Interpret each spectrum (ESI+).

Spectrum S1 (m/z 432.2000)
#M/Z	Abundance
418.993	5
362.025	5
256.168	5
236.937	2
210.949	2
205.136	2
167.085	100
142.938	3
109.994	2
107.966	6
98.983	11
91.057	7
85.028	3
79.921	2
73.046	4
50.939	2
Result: Likely Diphenhydramine N-glucuronide, C[N+](C)(CCOC(c1ccccc1)c1ccccc1)C1OC(C(=O)O)C(O)C(O)C1O or a close isomer (C23H30NO7, [M]+). tR 12.2 min.
Fragment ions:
  167.085 C13H11+
  256.168 C17H22NO+
Structure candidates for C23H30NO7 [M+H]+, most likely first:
  Diphenhydramine N-glucuronide, C[N+](C)(CCOC(c1ccccc1)c1ccccc1)C1OC(C(=O)O)C(O)C(O)C1O (0.30)
  something else (0.70)

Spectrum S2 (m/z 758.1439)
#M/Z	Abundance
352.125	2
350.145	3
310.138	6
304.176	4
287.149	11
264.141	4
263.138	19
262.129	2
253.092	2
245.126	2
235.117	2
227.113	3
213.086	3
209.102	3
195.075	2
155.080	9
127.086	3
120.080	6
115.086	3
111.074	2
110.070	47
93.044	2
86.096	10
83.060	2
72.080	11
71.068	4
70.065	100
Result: By mass alone: 155.080 C7H11N2O2+, 120.080 C8H10N+, 110.070 C5H8N3+, 86.096 C5H12N+, 72.080 C4H10N+, 70.065 C4H8N+. tR 12.0 min.

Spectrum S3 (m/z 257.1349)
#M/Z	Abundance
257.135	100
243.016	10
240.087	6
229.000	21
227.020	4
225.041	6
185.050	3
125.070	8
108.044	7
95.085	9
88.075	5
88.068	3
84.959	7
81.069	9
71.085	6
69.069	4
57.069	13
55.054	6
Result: By mass alone: 125.070 C6H9N2O+, 108.044 C6H6NO+, 95.085 C7H11+, 88.075 C4H10NO+, 81.069 C6H9+, 71.085 C5H11+, 69.069 C5H9+, 57.069 C4H9+, 55.054 C4H7+. tR 12.1 min.

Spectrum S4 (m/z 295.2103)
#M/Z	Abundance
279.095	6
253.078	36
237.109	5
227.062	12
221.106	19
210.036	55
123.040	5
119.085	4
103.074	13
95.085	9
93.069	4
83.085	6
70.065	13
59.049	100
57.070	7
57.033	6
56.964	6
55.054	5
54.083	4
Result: By mass alone: 103.074 C5H11O2+, 95.085 C7H11+, 83.085 C6H11+, 70.065 C4H8N+, 59.049 C3H7O+, 57.070 C4H9+, 57.033 C3H5O+, 55.054 C4H7+. tR 12.2 min.

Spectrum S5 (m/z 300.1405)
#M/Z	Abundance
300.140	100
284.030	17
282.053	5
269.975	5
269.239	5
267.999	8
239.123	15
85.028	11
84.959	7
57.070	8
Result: Ion formula probably C10H18N7O4+. tR 12.1 min.

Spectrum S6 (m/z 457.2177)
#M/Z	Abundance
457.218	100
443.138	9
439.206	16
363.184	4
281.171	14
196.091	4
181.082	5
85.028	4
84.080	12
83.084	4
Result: Precursor loses H2O to 439.206. By mass alone: 85.028 C4H5O2+, 84.080 C5H10N+, 83.084 C6H11+. tR 12.3 min.

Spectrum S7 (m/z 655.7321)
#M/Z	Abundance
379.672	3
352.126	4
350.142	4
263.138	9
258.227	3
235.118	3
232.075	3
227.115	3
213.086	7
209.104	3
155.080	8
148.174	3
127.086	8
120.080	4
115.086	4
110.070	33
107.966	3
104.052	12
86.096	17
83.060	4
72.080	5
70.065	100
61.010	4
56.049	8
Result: By mass alone: 155.080 C7H11N2O2+, 127.086 C6H11N2O+, 110.070 C5H8N3+, 86.096 C5H12N+, 72.080 C4H10N+, 70.065 C4H8N+, 56.049 C3H6N+. tR 12.0 min.

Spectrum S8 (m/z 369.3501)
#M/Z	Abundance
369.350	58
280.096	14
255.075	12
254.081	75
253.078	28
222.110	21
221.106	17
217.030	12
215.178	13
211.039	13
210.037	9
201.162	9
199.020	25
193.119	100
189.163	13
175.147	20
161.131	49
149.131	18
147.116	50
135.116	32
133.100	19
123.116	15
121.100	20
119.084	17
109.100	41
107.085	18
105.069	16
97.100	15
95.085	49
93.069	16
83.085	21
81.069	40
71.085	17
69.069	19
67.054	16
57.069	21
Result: Likely formula C27H48O2 ([M+H-2H2O]+, ion C27H45+). Likely class: Steroids and steroid derivatives. tR 12.3 min.
Fragment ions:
  57.069 C4H9+
  67.054 C5H7+
  69.069 C5H9+
  71.085 C5H11+
  81.069 C6H9+
  83.085 C6H11+
  93.069 C7H9+
  95.085 C7H11+
  97.100 C7H13+
  105.069 C8H9+
  107.085 C8H11+
  109.100 C8H13+
  119.084 C9H11+
  121.100 C9H13+
  123.116 C9H15+
  133.100 C10H13+
  135.116 C10H15+
  147.116 C11H15+
  149.131 C11H17+
  161.131 C12H17+
  175.147 C13H19+
  189.163 C14H21+
  201.162 C15H21+
  215.178 C16H23+
  369.350 C27H45+ precursor

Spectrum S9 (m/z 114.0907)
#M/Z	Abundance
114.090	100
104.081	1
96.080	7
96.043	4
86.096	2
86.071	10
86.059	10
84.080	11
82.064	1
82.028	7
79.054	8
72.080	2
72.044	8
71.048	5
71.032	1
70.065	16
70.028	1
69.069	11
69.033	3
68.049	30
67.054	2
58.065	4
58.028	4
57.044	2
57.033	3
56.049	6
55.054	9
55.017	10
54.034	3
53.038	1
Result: Likely formula C6H11NO ([M+H]+, ion C6H12NO+). tR 12.2 min.
Fragment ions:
  53.038 C4H5+ (loss of C2H7NO)
  54.034 C3H4N+ (loss of C3H8O)
  55.017 C3H3O+ (loss of C3H9N)
  55.054 C4H7+ (loss of C2H5NO)
  56.049 C3H6N+ (loss of C3H6O)
  57.033 C3H5O+ (loss of C3H7N)
  58.028 C2H4NO+ (loss of C4H8)
  58.065 C3H8N+ (loss of C3H4O)
  67.054 C5H7+ (loss of CH5NO)
  68.049 C4H6N+ (loss of C2H6O)
  69.033 C4H5O+ (loss of C2H7N)
  69.069 C5H9+ (loss of CH3NO)
  70.028 C3H4NO+ (loss of C3H8)
  70.065 C4H8N+ (loss of C2H4O)
  71.048 C4H7O+ (loss of C2H5N)
  72.044 C3H6NO+ (loss of C3H6)
  72.080 C4H10N+ (loss of C2H2O)
  79.054 C6H7+ (loss of H2O + NH3)
  82.064 C5H8N+ (loss of CH4O)
  84.080 C5H10N+ (loss of CH2O)
  86.059 C4H8NO+ (loss of C2H4)
  86.096 C5H12N+ (loss of CO)
  96.080 C6H10N+ (loss of H2O)
  114.090 C6H12NO+ precursor
Structure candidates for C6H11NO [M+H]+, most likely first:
  Caprolactam, OC1=NCCCCC1 (0.33)
  2-imino-4-methylpentanal, CC(C)CC(=N)C=O (0.05)
  2-iminohexanal, CCCCC(=N)C=O (0.05)
  something else (0.57)

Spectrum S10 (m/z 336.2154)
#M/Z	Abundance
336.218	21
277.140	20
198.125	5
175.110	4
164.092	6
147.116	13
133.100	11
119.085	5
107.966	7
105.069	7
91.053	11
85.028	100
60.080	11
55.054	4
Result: Tentatively the lipid CAR 12:4 (C19H29NO4, [M+H]+). tR 12.3 min.
Fragment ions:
  55.054 C4H7+
  60.080 C3H10N+
  85.028 C4H5O2+
  91.053 C7H7+
  105.069 C8H9+
  119.085 C9H11+
  133.100 C10H13+
  147.116 C11H15+
  175.110 C12H15O+
  336.218 C19H30NO4+ precursor

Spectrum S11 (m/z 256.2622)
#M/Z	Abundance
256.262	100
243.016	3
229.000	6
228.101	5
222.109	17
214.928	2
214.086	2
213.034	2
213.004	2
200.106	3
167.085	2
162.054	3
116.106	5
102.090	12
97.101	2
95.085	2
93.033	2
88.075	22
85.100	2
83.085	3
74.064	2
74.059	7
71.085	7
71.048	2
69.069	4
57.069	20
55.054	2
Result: Likely Palmitamide, CCCCCCCCCCCCCCCC(N)=O or a close isomer (C16H33NO, [M+H]+). Likely class: Fatty Acyls. tR 12.2 min.
Fragment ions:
  55.054 C4H7+
  57.069 C4H9+
  69.069 C5H9+
  71.048 C4H7O+
  71.085 C5H11+
  74.059 C3H8NO+
  83.085 C6H11+
  85.100 C6H13+
  88.075 C4H10NO+
  95.085 C7H11+
  97.101 C7H13+
  102.090 C5H12NO+
  116.106 C6H14NO+
  256.262 C16H34NO+ precursor
Structure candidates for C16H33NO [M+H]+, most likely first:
  Palmitamide, CCCCCCCCCCCCCCCC(N)=O (0.83)
  something else (0.17)

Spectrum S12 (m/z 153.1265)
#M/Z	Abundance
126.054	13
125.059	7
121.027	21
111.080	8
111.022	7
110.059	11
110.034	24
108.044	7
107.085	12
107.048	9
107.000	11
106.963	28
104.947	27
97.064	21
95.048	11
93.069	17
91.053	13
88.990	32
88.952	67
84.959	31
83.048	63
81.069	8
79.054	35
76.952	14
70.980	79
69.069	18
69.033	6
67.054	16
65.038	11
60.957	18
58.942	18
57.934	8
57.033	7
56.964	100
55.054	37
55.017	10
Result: Likely formula C10H16O ([M+H]+, ion C10H17O+). Much of the strong signal is not assigned to this ion. tR 12.1 min.

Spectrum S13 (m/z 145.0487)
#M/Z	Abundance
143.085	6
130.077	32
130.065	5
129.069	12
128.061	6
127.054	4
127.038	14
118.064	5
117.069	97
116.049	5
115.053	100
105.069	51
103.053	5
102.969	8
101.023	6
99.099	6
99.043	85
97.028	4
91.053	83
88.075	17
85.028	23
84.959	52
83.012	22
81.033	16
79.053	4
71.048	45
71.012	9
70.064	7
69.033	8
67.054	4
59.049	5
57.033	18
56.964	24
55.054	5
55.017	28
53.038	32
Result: Ion formula probably C6H9O4+. Much of the strong signal is not assigned to this ion. tR 12.3 min.

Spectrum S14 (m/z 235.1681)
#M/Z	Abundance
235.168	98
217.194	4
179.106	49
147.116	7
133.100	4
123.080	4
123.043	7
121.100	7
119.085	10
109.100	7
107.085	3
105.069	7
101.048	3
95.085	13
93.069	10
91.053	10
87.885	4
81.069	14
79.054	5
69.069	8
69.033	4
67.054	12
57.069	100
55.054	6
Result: [M+H]+ of C15H22O2; a weak lead is 3,5-Ditert-butyl-4-hydroxybenzaldehyde, CC(C)(C)c1cc(C=O)cc(C(C)(C)C)c1O or something close to it. tR 12.2 min.
Fragment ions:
  55.054 C4H7+
  57.069 C4H9+
  67.054 C5H7+
  69.069 C5H9+
  79.054 C6H7+
  81.069 C6H9+
  91.053 C7H7+
  93.069 C7H9+
  95.085 C7H11+
  105.069 C8H9+
  109.100 C8H13+
  119.085 C9H11+
  121.100 C9H13+
  123.043 C7H7O2+
  123.080 C8H11O+
  133.100 C10H13+
  147.116 C11H15+ (loss of C4H8O2)
  179.106 C11H15O2+ (loss of C4H8)
  235.168 C15H23O2+ precursor
Structure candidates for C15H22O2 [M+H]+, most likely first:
  3,5-Ditert-butyl-4-hydroxybenzaldehyde, CC(C)(C)c1cc(C=O)cc(C(C)(C)C)c1O (0.36)
  3,5-Di-tert-butylsalicylaldehyde, CC(C)(C)c1cc(C=O)c(O)c(C(C)(C)C)c1 (0.12)
  something else (0.52)

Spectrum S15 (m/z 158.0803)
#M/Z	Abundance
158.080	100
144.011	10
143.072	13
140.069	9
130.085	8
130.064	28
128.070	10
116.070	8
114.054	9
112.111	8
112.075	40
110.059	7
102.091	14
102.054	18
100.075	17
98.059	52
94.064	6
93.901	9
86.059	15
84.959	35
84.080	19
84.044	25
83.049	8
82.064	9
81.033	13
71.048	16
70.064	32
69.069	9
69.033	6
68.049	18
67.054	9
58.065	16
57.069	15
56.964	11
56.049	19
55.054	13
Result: Likely formula C7H11NO3 ([M+H]+, ion C7H12NO3+). tR 12.0 min.
Fragment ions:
  55.054 C4H7+
  56.049 C3H6N+
  57.069 C4H9+
  58.065 C3H8N+
  67.054 C5H7+ (loss of C2H5NO3)
  68.049 C4H6N+ (loss of C3H6O3)
  69.033 C4H5O+ (loss of C3H7NO2)
  69.069 C5H9+ (loss of C2H3NO3)
  70.064 C4H8N+ (loss of C3H4O3)
  71.048 C4H7O+ (loss of C3H5NO2)
  81.033 C5H5O+ (loss of C2H7NO2)
  82.064 C5H8N+ (loss of C2H4O3)
  83.049 C5H7O+ (loss of C2H5NO2)
  84.044 C4H6NO+ (loss of C3H6O2)
  84.080 C5H10N+ (loss of C2H2O3)
  86.059 C4H8NO+ (loss of C3H4O2)
  94.064 C6H8N+ (loss of CH2O2 + H2O)
  98.059 C5H8NO+ (loss of C2H4O2)
  100.075 C5H10NO+ (loss of C2H2O2)
  102.054 C4H8NO2+ (loss of C3H4O)
  102.091 C5H12NO+ (loss of C2O2)
  110.059 C6H8NO+ (loss of CH4O2)
  112.075 C6H10NO+ (loss of CH2O2)
  114.054 C5H8NO2+ (loss of C2H4O)
  116.070 C5H10NO2+ (loss of C2H2O)
  128.070 C6H10NO2+ (loss of CH2O)
  130.085 C6H12NO2+ (loss of CO)
  140.069 C7H10NO2+ (loss of H2O)
  158.080 C7H12NO3+ precursor

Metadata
Species: Homo sapiens
Mass spectrometer: Orbitrap Fusion Lumos
Method: C18 HSS T3, positive mode
Material: plasma (NIST SRM 1950)
Extract: cold ethanol protein precipitation
Title: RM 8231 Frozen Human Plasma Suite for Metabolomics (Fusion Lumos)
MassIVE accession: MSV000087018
